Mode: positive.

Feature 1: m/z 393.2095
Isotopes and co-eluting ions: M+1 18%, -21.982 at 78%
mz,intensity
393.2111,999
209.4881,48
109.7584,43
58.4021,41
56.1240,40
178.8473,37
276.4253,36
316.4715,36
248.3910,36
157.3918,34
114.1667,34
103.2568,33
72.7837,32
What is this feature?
Ion formula probably C16H34NaO9+. Another ion of the same compound would help confirm this. Retention time: 7.0 min. Collision energy 35.

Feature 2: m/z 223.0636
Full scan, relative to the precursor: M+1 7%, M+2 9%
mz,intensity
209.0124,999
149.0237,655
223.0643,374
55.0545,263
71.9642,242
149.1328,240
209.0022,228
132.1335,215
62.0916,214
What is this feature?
Low-mass fragments fit 55.0545 C4H7+. Formula: undetermined. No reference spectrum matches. Retention time: 7.1 min. Collision energy 35.

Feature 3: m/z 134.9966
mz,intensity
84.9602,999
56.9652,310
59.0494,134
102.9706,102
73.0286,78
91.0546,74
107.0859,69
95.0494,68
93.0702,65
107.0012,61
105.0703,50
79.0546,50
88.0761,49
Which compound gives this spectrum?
Likely calcium adduct ion: CaC2H7O4+. (p = 0.78) The spectrum may be mixed. Retention time: 7.0 min. Collision energy 35.

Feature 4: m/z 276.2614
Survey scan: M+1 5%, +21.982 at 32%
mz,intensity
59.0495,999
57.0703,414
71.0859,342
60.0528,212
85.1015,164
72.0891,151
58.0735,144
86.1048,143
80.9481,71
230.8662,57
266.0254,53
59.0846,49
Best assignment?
Ion C16H35O3+, likely [M+H]+ of C16H34O3; structure open. What was isolated is the M+1 isotope of that ion. (p = 0.92). Retention time: 7.0 min. Collision energy 35.

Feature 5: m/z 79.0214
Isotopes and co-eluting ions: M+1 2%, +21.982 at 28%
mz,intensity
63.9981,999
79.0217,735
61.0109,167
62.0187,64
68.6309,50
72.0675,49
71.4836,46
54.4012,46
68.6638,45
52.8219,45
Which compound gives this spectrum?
Dimethyl sulfoxide, C[S+](C)[O-]; C2H6OS, [M+H]+. No standard was run. (p = 0.90). Retention time: 6.9 min. Collision energy 35.
Ranked candidates for C2H6OS [M+H]+: Dimethyl sulfoxide, C[S+](C)[O-], p=90% | something else, p=10%
Peaks: 61.0109: C2H5S+ | 79.0217: C2H7OS+ (precursor)

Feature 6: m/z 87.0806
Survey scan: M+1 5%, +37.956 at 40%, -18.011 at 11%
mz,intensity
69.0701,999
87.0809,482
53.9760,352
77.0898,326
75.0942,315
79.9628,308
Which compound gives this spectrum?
Ion C5H11O+, likely [M+H]+ of C5H10O; structure open. Retention time: 7.0 min. Collision energy 35.

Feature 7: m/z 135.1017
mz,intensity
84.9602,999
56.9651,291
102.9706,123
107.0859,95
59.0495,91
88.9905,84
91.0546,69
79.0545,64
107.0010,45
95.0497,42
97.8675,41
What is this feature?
Ion formula probably C6H15O3+. Some main peaks are unassigned, so the spectrum may be mixed. The spectrum may be mixed. Retention time: 7.0 min. Collision energy 35.

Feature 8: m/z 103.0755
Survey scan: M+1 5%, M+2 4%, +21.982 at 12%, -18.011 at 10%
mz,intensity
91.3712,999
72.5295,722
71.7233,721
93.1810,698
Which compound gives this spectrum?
Ion formula probably C5H11O2+. This scan alone may not settle the call. Some main peaks are unassigned, so the spectrum may be mixed. Retention time: 7.1 min. Collision energy 35.

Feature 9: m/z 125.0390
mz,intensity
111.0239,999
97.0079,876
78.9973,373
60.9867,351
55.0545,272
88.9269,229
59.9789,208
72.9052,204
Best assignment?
Likely aluminium adduct ion: AlC2H10O4+. (p = 0.86). Retention time: 7.0 min. Collision energy 35.

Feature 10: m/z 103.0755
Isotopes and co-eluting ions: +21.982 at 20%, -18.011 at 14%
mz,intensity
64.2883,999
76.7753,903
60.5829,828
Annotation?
Ion formula probably C5H11O2+. This scan alone may not settle the call. Some main peaks are unassigned, so the spectrum may be mixed. Retention time: 7.0 min. Collision energy 35.

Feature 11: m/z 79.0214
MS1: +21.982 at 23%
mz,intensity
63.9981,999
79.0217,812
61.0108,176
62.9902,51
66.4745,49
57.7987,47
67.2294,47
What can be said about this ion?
Dimethyl sulfoxide, C[S+](C)[O-]; C2H6OS, [M+H]+. No standard was run. (p = 0.91). Retention time: 7.0 min. Collision energy 35.
Ranked candidates for C2H6OS [M+H]+: Dimethyl sulfoxide, C[S+](C)[O-], p=91% | something else, p=9%
Peaks: 61.0108: C2H5S+ | 62.9902: CH3OS+ | 79.0217: C2H7OS+ (precursor)

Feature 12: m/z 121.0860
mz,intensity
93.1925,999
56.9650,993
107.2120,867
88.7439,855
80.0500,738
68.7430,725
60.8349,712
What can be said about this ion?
The ion is C5H13O3+. This scan alone may not settle the call. Some main peaks are unassigned, so the spectrum may be mixed. The spectrum may be mixed. Retention time: 7.1 min. Collision energy 35.

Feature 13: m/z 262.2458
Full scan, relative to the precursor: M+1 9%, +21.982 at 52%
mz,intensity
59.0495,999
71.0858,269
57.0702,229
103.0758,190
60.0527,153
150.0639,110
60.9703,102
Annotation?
Ion C15H33O3+, likely [M+H]+ of C15H32O3; structure open. Class: Organooxygen compounds. What was isolated is the M+1 isotope of that ion. (p = 0.90). Retention time: 7.1 min. Collision energy 35.

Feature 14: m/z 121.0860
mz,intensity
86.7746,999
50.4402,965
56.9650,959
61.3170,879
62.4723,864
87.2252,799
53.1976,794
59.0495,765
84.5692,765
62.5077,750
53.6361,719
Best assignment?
The ion is C5H13O3+. This scan alone may not settle the call. Some main peaks are unassigned, so the spectrum may be mixed. The spectrum may be mixed. Retention time: 7.0 min. Collision energy 35.

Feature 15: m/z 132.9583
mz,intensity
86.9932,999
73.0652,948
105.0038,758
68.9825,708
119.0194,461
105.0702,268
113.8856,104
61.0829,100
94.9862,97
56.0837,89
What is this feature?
Formula: undetermined. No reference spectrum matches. The spectrum may be mixed. Retention time: 7.1 min. Collision energy 35.

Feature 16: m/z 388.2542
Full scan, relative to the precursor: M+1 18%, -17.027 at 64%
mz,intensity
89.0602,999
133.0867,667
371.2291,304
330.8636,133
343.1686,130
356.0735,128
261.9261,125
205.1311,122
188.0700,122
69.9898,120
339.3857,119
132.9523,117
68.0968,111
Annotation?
[M+NH4]+ of C16H34O9; best candidate, uncertain: Octaethylene glycol, OCCOCCOCCOCCOCCOCCOCCOCCO. This scan alone may not settle the call. (p = 0.66). Retention time: 7.0 min. Collision energy 35.
Ranked candidates for C16H34O9 [M+NH4]+: Octaethylene glycol, OCCOCCOCCOCCOCCOCCOCCOCCO, p=66% | something else, p=34%
Peaks: 89.0602: C4H9O2+ | 133.0867: C6H13O3+ | 371.2291: C16H35O9+

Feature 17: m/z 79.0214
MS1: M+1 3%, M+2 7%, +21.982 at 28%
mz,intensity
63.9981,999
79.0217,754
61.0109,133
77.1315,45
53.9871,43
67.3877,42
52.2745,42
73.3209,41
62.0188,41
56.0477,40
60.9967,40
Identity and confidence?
Likely Dimethyl sulfoxide, C[S+](C)[O-] (C2H6OS, [M+H]+). This scan alone may not settle the call. (p = 0.84). Retention time: 7.1 min. Collision energy 35.
Ranked candidates for C2H6OS [M+H]+: Dimethyl sulfoxide, C[S+](C)[O-], p=84% | something else, p=16%
Peaks: 61.0109: C2H5S+ | 79.0217: C2H7OS+ (precursor)

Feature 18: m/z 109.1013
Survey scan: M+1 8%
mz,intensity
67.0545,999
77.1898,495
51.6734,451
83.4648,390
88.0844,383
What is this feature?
The ion is C8H13+. This scan alone may not settle the call. Retention time: 7.0 min. Collision energy 35.

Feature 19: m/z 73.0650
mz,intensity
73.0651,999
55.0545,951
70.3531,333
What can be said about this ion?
The ion is C4H9O+. This scan alone may not settle the call. (p = 0.97). Retention time: 7.1 min. Collision energy 35.
Ranked candidates for C4H8O [M+H]+: 2-methylpropanal, CC(C)C=O, p=13% | Butanone, CCC(C)=O, p=7% | Butanal, CCCC=O, p=3% | something else, p=77%
Peaks: 55.0545: C4H7+ | 73.0651: C4H9O+ (precursor)

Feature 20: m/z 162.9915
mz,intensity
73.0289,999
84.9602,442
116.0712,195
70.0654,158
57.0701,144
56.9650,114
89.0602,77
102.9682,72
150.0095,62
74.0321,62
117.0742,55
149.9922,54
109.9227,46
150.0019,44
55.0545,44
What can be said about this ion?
Formula: undetermined. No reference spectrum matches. The spectrum may be mixed. Retention time: 7.0 min. Collision energy 35.

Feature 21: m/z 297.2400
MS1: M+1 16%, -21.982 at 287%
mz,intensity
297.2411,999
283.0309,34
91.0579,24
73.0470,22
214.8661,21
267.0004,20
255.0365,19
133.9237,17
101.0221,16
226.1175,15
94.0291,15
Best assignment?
Likely siloxane background ion. This scan alone may not settle the call. (p = 0.93). Retention time: 7.1 min. Collision energy 35.

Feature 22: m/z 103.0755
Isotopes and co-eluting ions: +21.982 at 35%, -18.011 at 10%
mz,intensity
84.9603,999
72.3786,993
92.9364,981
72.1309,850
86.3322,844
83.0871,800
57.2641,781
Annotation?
Ion C5H11O2+, likely [M+H]+ of C5H10O2; structure open. Some main peaks are unassigned, so the spectrum may be mixed. Retention time: 6.9 min. Collision energy 35.

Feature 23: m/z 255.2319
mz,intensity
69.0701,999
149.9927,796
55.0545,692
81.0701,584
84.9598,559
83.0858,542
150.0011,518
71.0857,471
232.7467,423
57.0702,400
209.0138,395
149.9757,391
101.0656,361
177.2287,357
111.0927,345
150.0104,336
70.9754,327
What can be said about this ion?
The ion is C16H31O2+. The spectrum may be mixed. Retention time: 7.1 min. Collision energy 35.

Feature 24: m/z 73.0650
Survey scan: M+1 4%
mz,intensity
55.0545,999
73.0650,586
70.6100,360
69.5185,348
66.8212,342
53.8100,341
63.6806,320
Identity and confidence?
The ion is C4H9O+. This scan alone may not settle the call. Retention time: 6.9 min. Collision energy 35.

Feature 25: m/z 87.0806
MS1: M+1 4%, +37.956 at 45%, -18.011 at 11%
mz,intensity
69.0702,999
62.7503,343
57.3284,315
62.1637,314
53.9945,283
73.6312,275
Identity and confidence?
The ion is C5H11O+. Some main peaks are unassigned, so the spectrum may be mixed. Retention time: 7.1 min. Collision energy 35.

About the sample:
Source: Vibrio cholerae
Mass spectrometer: Thermo Fusion Orbitrap
Sample metadata: material: bacterial cells; strain: N16961 background; method: rp pos; factor: mutanat; sample source: Bacterial origin
Data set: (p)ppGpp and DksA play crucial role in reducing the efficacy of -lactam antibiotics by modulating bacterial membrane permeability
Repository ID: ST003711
